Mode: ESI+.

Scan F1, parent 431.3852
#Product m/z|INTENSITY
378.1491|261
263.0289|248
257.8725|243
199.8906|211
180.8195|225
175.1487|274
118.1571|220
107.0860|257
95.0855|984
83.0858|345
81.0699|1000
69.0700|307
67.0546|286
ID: Small ions: 107.0860 C8H11+, 95.0855 C7H11+, 83.0858 C6H11+, 81.0699 C6H9+, 69.0700 C5H9+, 67.0546 C5H7+. No confident formula. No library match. Retention time: 139 s. Energy setting: 30.

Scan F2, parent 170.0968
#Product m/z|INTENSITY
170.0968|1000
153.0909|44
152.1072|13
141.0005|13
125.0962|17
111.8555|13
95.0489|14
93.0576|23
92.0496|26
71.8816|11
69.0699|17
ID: Ion formula C12H12N+; adduct and structure open. Retention time: 140 s. Energy setting: 30.

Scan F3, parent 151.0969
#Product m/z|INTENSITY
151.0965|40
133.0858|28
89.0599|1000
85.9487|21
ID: [M+H]+ of C6H14O4, probably Triethylene glycol, OCCOCCOCCO. Likely class: Organooxygen compounds. Estimated probability 0.81. Retention time: 141 s. Energy setting: 30.
Ranked candidates for C6H14O4 [M+H]+: Triethylene glycol, OCCOCCOCCO 0.81; other 0.19
Peak formulas, by exact mass: 151.0965 C6H15O4+ precursor; 89.0599 C4H9O2+ (*CCOCCO)

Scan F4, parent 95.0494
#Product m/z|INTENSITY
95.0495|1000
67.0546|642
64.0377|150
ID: Ion formula C6H7O+; adduct and structure open. A better scan would help confirm this. Estimated probability 0.95. Retention time: 142 s. Energy setting: 30.
Peak formulas, by exact mass: 95.0495 C6H7O+ precursor; 67.0546 C5H7+ loss of CO

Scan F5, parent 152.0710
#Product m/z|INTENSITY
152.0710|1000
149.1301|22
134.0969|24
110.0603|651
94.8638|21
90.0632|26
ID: C8H10NO2+; most likely C8H9NO2 as [M+H]+. No structure assigned. Estimated probability 0.85. Retention time: 142 s. Energy setting: 30.
Ranked candidates for C8H9NO2 [M+H]+: Acetaminophen, CC(=O)Nc1ccc(O)cc1 0.25; other 0.75
Peak formulas, by exact mass: 152.0710 C8H10NO2+ precursor; 110.0603 C6H8NO+ loss of C2H2O

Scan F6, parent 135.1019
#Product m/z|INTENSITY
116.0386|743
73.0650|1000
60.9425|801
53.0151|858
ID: C6H15O3+; most likely C6H14O3 as [M+H]+. No structure assigned. Much of the strong signal is not assigned to this ion. Retention time: 143 s. Energy setting: 30.

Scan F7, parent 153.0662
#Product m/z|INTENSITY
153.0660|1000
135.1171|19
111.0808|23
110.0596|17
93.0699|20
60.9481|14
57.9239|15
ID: Ion formula C7H9N2O2+; adduct and structure open. A better scan would help confirm this. Retention time: 144 s. Energy setting: 30.

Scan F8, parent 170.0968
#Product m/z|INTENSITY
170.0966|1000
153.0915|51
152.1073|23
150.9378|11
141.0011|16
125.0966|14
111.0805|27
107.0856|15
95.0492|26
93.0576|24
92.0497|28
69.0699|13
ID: Ion formula C12H12N+; adduct and structure open. Retention time: 144 s. Energy setting: 30.

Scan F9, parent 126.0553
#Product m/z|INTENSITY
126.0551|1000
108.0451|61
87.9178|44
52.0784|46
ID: Ion formula C6H8NO2+; adduct and structure open. Retention time: 144 s. Energy setting: 30.

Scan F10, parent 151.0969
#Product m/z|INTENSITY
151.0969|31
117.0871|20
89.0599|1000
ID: C6H15O4+; most likely C6H14O4 as [M+H]+. No structure assigned. Estimated probability 0.86. Retention time: 145 s. Energy setting: 30.
Ranked candidates for C6H14O4 [M+H]+: Triethylene glycol, OCCOCCOCCO 0.41; other 0.59
Peak formulas, by exact mass: 151.0969 C6H15O4+ precursor; 89.0599 C4H9O2+ loss of C2H6O2

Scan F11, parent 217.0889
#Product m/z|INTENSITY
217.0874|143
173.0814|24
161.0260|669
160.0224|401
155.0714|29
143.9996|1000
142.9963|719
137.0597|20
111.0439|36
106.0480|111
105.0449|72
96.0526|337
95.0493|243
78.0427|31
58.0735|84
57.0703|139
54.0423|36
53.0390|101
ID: Likely magnesium adduct ion: MgC4H16N3O4Na+. Estimated probability 0.55. Retention time: 145 s. Energy setting: 30.

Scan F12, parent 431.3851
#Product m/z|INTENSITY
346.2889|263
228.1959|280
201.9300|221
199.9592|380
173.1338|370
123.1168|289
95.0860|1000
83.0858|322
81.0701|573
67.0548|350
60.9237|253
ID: Small ions: 123.1168 C9H15+, 95.0860 C7H11+, 83.0858 C6H11+, 81.0701 C6H9+, 67.0548 C5H7+. No confident formula. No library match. Retention time: 146 s. Energy setting: 30.

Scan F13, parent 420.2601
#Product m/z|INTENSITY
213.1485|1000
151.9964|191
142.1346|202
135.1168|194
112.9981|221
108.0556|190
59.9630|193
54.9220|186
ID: Tentative composition C20H38NO8+. A better scan would help confirm this. Estimated probability 0.83. Retention time: 146 s. Energy setting: 30.
Peak formulas, by exact mass: 213.1485 C12H21O3+; 135.1168 C10H15+

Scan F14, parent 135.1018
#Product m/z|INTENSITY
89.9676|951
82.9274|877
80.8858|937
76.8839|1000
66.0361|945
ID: Tentative composition C6H15O3+. Much of the strong signal is not assigned to this ion. Retention time: 146 s. Energy setting: 30.

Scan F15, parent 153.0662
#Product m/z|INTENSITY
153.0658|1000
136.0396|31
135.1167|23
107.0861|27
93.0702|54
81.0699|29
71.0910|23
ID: C7H9N2O2+; most likely C7H8N2O2 as [M+H]+. No structure assigned. Retention time: 147 s. Energy setting: 30.

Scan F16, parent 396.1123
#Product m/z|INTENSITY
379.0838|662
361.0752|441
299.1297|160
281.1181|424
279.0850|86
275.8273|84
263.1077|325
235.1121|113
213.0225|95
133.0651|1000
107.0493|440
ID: Tentatively Enterolactone 3''-sulfate, O=C1OCC(Cc2cccc(OS(=O)(=O)O)c2)C1Cc1cccc(O)c1 or a related isomer (C18H18O7S, [M+NH4]+). Likely class: Furanoid lignans. Estimated probability 0.53. Retention time: 147 s. Energy setting: 30.
Ranked candidates for C18H18O7S [M+NH4]+: Enterolactone 3'-sulfate, O=C1OCC(Cc2cccc(O)c2)C1Cc1cccc(OS(=O)(=O)O)c1 0.30; Enterolactone 3''-sulfate, O=C1OCC(Cc2cccc(OS(=O)(=O)O)c2)C1Cc1cccc(O)c1 0.26; other 0.44
Peak formulas, by exact mass: 361.0752 C18H17O6S+ loss of H2O + NH3; 235.1121 C17H15O+; 213.0225 C9H9O4S+; 133.0651 C9H9O+; 107.0493 C7H7O+

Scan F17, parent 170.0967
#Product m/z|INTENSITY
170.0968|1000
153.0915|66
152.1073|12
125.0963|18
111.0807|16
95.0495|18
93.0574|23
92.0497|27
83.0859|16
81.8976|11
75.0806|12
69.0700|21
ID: Ion formula C12H12N+; adduct and structure open. Retention time: 147 s. Energy setting: 30.

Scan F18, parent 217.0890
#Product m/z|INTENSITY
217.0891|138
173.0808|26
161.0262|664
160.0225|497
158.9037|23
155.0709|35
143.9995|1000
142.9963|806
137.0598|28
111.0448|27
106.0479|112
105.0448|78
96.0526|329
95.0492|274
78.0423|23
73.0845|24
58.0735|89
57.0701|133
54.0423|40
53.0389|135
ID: Likely magnesium adduct ion: MgC4H16N3O4Na+. Estimated probability 0.55. Retention time: 149 s. Energy setting: 30.

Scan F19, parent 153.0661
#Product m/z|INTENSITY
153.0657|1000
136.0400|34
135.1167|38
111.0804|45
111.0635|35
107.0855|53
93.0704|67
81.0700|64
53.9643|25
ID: C7H9N2O2+; most likely C7H8N2O2 as [M+H]+. No structure assigned. Retention time: 150 s. Energy setting: 30.

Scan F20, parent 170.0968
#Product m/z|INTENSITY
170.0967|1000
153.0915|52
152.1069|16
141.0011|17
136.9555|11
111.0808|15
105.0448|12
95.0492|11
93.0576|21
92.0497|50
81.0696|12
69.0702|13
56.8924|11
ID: Ion formula C12H12N+; adduct and structure open. Retention time: 151 s. Energy setting: 30.

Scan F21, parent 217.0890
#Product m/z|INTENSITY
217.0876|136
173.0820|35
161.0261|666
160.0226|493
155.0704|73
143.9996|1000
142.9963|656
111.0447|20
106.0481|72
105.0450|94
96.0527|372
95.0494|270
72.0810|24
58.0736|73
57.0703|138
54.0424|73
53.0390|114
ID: Likely magnesium adduct ion: MgC4H16N3O4Na+. Estimated probability 0.55. Retention time: 152 s. Energy setting: 30.

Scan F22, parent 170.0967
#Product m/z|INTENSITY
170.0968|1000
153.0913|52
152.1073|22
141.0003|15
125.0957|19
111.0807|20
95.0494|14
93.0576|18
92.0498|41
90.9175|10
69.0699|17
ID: Ion formula C12H12N+; adduct and structure open. Retention time: 154 s. Energy setting: 30.

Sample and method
Sample origin: Homo sapiens
Instrument: Thermo Q Exactive Plus Orbitrap
Run details: time: time point 5; material: jejunum lumen supernatant; method: HILIC, positive mode; factor: Time point 5
Data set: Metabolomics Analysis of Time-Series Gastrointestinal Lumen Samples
